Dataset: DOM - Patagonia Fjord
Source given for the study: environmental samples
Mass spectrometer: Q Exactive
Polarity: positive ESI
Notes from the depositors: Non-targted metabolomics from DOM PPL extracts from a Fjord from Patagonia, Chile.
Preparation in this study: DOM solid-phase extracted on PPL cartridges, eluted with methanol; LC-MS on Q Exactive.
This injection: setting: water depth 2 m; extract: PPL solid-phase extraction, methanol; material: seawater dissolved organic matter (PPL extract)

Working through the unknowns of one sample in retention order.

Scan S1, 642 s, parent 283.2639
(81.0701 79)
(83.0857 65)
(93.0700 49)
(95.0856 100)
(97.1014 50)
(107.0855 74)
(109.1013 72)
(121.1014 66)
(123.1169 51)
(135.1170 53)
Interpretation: C18H35O2+; most likely C18H34O2 as [M+H]+. No structure assigned. Likely class: Fatty Acyls. (p = 0.82).
Peak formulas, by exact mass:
- m/z 135.1170 C10H15+
- m/z 123.1169 C9H15+
- m/z 109.1013 C8H13+
- m/z 107.0855 C8H11+
- m/z 97.1014 C7H13+
- m/z 95.0856 C7H11+
- m/z 93.0700 C7H9+
- m/z 83.0857 C6H11+
- m/z 81.0701 C6H9+

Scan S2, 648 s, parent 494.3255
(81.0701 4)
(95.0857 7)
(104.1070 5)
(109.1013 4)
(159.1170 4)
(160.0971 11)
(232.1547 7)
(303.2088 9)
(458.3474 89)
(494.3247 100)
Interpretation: Losses from the precursor: HCl to 458.3474. By mass alone: 160.0971 C7H14NO3+, 104.1070 C5H14NO+, 95.0857 C7H11+. Formula: undetermined. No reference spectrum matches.

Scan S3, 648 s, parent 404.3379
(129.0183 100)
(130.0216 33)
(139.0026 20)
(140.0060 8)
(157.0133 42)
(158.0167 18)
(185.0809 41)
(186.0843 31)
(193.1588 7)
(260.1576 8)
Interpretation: Tentative composition C22H46NO5+. Another ion of the same compound would help confirm this.
